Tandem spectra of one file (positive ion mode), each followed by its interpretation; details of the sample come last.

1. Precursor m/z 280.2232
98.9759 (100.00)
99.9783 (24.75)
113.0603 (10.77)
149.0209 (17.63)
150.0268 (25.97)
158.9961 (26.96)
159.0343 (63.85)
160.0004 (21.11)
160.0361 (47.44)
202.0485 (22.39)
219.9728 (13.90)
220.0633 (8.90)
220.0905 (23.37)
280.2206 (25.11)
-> Composition C15H31NNaO2+; not identified further. This ion alone may not settle the call. Some main peaks are unassigned, so the spectrum may be mixed. It comes off at 1.3 min.

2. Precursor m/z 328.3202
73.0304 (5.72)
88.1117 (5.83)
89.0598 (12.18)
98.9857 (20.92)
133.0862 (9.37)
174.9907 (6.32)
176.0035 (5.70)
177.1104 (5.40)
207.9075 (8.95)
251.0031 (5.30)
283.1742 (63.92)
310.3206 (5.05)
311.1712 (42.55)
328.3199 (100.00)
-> Ion formula probably C20H42NO2+. It comes off at 2.5 min.

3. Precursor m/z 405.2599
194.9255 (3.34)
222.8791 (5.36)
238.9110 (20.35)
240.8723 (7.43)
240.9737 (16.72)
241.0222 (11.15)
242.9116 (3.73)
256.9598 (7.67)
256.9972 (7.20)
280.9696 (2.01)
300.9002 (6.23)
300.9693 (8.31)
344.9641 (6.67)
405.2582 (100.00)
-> Ion formula probably C22H38NaO5+. This ion alone may not settle the call. It comes off at 2.8 min.

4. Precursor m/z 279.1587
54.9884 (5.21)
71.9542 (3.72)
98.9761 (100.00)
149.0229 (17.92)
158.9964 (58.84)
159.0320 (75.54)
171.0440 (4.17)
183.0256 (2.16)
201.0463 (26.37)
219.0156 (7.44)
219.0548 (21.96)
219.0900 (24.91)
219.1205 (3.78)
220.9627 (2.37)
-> Reads as calcium adduct ion (CaC10H27N2O4+). It comes off at 2.4 min.

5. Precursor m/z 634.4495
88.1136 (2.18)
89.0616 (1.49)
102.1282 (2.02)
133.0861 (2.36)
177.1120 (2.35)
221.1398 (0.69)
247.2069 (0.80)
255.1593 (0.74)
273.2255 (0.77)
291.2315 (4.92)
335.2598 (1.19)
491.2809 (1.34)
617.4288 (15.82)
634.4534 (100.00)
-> [M+NH4]+ of C33H60O10; best candidate, uncertain: Nonoxynol-9, CCCCCCCCCc1ccc(OCCOCCOCCOCCOCCOCCOCCOCCOCCO)cc1. Class: Phenol ethers. It comes off at 1.3 min.
Ranked candidates for C33H60O10 [M+NH4]+: Nonoxynol-9, CCCCCCCCCc1ccc(OCCOCCOCCOCCOCCOCCOCCOCCOCCO)cc1 (64%) | CCC(C)CCC(CC)c1ccc(OCCOCCOCCOCCOCCOCCOCCOCCOCCO)cc1 (7%) | CCC(C)CC(C)(CC)c1ccc(OCCOCCOCCOCCOCCOCCOCCOCCOCCO)cc1 (6%) | CCCCCCC(C)(C)c1ccc(OCCOCCOCCOCCOCCOCCOCCOCCOCCO)cc1 (4%) | something else (19%)

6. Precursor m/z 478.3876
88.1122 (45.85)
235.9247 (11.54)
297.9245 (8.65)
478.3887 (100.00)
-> Ion formula probably C29H52NO4+. Class: Steroids and steroid derivatives. It comes off at 2.2 min.

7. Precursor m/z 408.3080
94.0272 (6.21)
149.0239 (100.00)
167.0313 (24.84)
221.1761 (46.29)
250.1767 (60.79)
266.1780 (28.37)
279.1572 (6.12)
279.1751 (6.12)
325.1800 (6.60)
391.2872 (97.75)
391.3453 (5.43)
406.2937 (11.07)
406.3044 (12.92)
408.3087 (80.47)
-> Ion C24H42NO4+, likely [M+NH4]+ of C24H38O4; structure open. Class: Benzene and substituted derivatives. It comes off at 3.0 min.
Ranked candidates for C24H38O4 [M+NH4]+: Bis(2-ethylhexyl) terephthalate, CCCCC(CC)COC(=O)c1ccc(C(=O)OCC(CC)CCCC)cc1 (30%) | bis(2-ethylhexyl) benzene-1,3-dicarboxylate, CCCCC(CC)COC(=O)c1cccc(C(=O)OCC(CC)CCCC)c1 (9%) | dioctyl benzene-1,4-dicarboxylate, CCCCCCCCOC(=O)c1ccc(C(=O)OCCCCCCCC)cc1 (6%) | bis(6-methylheptyl) benzene-1,3-dicarboxylate, CC(C)CCCCCOC(=O)c1cccc(C(=O)OCCCCCC(C)C)c1 (4%) | dioctyl benzene-1,3-dicarboxylate, CCCCCCCCOC(=O)c1cccc(C(=O)OCCCCCCCC)c1 (4%) | something else (47%)

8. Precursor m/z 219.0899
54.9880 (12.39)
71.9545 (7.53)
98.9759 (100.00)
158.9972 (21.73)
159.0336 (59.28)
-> Reads as metal adduct ion. It comes off at 2.8 min.

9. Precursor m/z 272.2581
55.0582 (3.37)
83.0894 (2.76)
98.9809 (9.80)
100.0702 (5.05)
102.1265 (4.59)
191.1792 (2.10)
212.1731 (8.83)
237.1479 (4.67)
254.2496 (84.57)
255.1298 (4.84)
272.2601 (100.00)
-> Ion C16H34NO2+, likely [M+H]+ of C16H33NO2; structure open. It comes off at 1.9 min.
Ranked candidates for C16H33NO2 [M+H]+: 3-hydroxyundecanoyl amylamine, CCCCCCCCC(O)CC(=O)NCCCCC (20%) | 3-dehydrohexadecasphinganine, CCCCCCCCCCCCCC(=O)C(N)CO (4%) | something else (76%)

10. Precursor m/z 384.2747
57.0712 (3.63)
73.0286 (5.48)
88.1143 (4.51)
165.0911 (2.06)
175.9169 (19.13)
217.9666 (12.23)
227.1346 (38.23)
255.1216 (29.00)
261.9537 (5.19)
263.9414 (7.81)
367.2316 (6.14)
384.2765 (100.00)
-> Fragments with one fitting formula: 73.0286 C3H5O2+, 57.0712 C4H9+. It comes off at 1.3 min.

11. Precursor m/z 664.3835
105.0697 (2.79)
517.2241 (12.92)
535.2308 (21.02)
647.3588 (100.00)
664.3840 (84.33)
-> Neutral losses: NH3 to 647.3588. It comes off at 2.2 min.

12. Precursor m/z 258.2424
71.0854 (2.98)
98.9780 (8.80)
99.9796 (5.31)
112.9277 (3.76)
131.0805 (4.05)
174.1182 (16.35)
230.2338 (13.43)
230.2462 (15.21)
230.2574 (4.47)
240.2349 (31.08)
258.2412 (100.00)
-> Composition C15H32NO2+; not identified further. It comes off at 1.3 min.

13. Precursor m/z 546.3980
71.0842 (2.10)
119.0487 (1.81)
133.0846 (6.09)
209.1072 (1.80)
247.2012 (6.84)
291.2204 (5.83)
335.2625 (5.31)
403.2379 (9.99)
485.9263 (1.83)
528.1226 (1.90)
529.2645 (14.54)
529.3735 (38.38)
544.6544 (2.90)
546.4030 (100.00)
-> Ion C29H56NO8+, likely [M+NH4]+ of C29H52O8; structure open. A better scan would help confirm this. It comes off at 1.4 min.
Ranked candidates for C29H52O8 [M+NH4]+: CCCCCCCCCc1ccc(OCCOCCOCCOCCOCCOCCOCCO)cc1 (30%) | CCCCCCC(C)(C)c1ccc(OCCOCCOCCOCCOCCOCCOCCO)cc1 (24%) | CC(C)CCCCCCc1ccc(OCCOCCOCCOCCOCCOCCOCCO)cc1 (4%) | something else (42%)

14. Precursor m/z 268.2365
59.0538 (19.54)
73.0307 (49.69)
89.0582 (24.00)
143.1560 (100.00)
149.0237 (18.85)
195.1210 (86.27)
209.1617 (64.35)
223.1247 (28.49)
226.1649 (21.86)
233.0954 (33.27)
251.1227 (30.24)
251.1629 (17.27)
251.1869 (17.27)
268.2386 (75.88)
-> No confident match or formula. It comes off at 2.4 min.

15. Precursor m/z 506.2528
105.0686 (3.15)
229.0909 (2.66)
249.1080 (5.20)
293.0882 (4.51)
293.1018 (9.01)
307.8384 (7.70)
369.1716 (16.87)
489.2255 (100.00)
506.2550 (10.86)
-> Ion formula probably C30H36NO6+. It comes off at 1.4 min.

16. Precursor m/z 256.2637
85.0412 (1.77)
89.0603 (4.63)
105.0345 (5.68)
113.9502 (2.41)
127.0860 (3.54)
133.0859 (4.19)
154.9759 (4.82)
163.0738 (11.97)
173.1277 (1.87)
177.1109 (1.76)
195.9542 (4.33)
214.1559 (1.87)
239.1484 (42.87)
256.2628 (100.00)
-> Ion formula probably C16H34NO+. It comes off at 2.7 min.

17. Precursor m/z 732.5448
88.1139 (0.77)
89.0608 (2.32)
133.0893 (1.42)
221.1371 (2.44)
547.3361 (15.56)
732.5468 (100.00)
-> Ion C36H78NO13+, likely [M+NH4]+ of C36H74O13; structure open. Class: Organooxygen compounds. It comes off at 2.2 min.
Ranked candidates for C36H74O13 [M+NH4]+: CCCCCCCCCCCCOCCOCCOCCOCCOCCOCCOCCOCCOCCOCCOCCOCCO (18%) | CCCCCCCCCCC(C)OCCOCCOCCOCCOCCOCCOCCOCCOCCOCCOCCOCCO (in silico) (4%) | something else (78%)

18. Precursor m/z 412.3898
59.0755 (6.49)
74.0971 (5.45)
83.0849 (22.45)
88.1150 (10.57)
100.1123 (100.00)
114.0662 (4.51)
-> Ranked ion formulas (unconfirmed): C24H50N3O2+, score 0.41; C29H50N+, score 0.18. Fragments with one fitting formula: 100.1123 C6H14N+, 83.0849 C6H11+, 74.0971 C4H12N+. It comes off at 2.7 min.

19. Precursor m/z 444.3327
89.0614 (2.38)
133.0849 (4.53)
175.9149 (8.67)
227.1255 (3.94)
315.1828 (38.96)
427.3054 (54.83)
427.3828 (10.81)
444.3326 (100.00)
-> [M+NH4]+ of C24H42O6; a weak lead is CC(C)(C)CC(C)(C)c1ccc(OCCOCCOCCOCCOCCO)cc1 or something close to it. Class: Benzene and substituted derivatives. It comes off at 2.5 min.
Ranked candidates for C24H42O6 [M+NH4]+: CC(C)(C)CC(C)(C)c1ccc(OCCOCCOCCOCCOCCO)cc1 (43%) | something else (57%)

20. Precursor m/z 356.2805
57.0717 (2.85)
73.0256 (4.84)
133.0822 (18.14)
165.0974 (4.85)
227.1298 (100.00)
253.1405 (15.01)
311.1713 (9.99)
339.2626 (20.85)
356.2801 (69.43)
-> [M+NH4]+ of C20H34O4; best candidate, uncertain: CC(C)(C)CC(C)(C)c1ccc(OCCOCCOCCO)cc1. A better scan would help confirm this. It comes off at 1.3 min.
Ranked candidates for C20H34O4 [M+NH4]+: CC(C)(C)CC(C)(C)c1ccc(OCCOCCOCCO)cc1 (65%) | something else (35%)

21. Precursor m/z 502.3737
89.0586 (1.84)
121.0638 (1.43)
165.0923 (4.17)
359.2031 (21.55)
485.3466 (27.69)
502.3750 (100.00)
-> Ion C27H52NO7+, likely [M+NH4]+ of C27H48O7; structure open. A better scan would help confirm this. It comes off at 1.4 min.
Ranked candidates for C27H48O7 [M+NH4]+: CCCCCCC(C)(C)c1ccc(OCCOCCOCCOCCOCCOCCO)cc1 (11%) | CCCCCCCCCc1ccc(OCCOCCOCCOCCOCCOCCO)cc1 (10%) | something else (79%)

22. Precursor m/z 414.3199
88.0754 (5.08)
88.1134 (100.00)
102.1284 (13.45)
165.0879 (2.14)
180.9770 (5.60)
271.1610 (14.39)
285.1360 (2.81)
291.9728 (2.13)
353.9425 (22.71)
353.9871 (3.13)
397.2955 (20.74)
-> Composition C23H44NO5+; not identified further. A better scan would help confirm this. It comes off at 1.6 min.

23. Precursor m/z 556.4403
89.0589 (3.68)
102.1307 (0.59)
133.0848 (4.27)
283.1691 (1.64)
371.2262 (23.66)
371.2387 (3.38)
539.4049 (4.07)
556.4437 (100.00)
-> [M+NH4]+ of C28H58O9; a weak lead is Octaethylene glycol monododecyl ether, CCCCCCCCCCCCOCCOCCOCCOCCOCCOCCOCCOCCO or something close to it. Class: Organooxygen compounds. It comes off at 1.5 min.
Ranked candidates for C28H58O9 [M+NH4]+: Octaethylene glycol monododecyl ether, CCCCCCCCCCCCOCCOCCOCCOCCOCCOCCOCCOCCO (39%) | something else (61%)

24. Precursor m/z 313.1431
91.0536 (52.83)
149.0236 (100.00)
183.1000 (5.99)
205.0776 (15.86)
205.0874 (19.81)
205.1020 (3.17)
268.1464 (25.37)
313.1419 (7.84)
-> Likely Benzyl butyl phthalate, CCCCOC(=O)c1ccccc1C(=O)OCc1ccccc1 or a close isomer (C19H20O4, [M+H]+). Class: Benzene and substituted derivatives. It comes off at 2.4 min.
Ranked candidates for C19H20O4 [M+H]+: Benzyl butyl phthalate, CCCCOC(=O)c1ccccc1C(=O)OCc1ccccc1 (44%) | something else (56%)

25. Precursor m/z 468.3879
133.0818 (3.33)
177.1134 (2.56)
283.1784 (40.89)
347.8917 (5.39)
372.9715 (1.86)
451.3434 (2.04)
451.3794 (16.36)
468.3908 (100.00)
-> Composition C24H54NO7+; not identified further. A better scan would help confirm this. It comes off at 2.7 min.

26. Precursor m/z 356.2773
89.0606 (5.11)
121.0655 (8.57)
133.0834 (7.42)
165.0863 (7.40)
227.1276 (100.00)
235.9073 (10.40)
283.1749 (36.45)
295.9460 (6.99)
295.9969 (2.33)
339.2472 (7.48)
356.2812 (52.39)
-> [M+NH4]+ of C20H34O4; best candidate, uncertain: CC(C)(C)CC(C)(C)c1ccc(OCCOCCOCCO)cc1. A better scan would help confirm this. It comes off at 2.2 min.
Ranked candidates for C20H34O4 [M+NH4]+: CC(C)(C)CC(C)(C)c1ccc(OCCOCCOCCO)cc1 (58%) | something else (42%)

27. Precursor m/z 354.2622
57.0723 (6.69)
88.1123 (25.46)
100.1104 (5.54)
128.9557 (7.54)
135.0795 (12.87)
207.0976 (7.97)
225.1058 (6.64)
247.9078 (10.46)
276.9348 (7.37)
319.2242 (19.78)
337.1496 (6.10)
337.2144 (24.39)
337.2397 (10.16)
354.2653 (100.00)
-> Ion formula probably C20H36NO4+. It comes off at 1.4 min.

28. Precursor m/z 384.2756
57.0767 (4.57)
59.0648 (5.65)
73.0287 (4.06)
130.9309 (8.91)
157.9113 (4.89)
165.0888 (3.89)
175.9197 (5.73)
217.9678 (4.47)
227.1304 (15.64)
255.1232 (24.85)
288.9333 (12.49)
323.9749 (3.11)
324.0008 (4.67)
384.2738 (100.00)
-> Fragments with one fitting formula: 73.0287 C3H5O2+. It comes off at 2.2 min.

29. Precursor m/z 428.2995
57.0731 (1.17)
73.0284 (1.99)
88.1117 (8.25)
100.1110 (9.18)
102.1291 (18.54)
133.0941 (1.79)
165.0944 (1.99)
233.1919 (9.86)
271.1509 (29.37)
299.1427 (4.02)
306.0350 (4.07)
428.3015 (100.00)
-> Fragments with one fitting formula: 102.1291 C6H16N+, 100.1110 C6H14N+, 88.1117 C5H14N+, 73.0284 C3H5O2+. It comes off at 2.7 min.

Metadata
This injection: material: lipid standards; run type: standard; method: QTOF positive mode
Study: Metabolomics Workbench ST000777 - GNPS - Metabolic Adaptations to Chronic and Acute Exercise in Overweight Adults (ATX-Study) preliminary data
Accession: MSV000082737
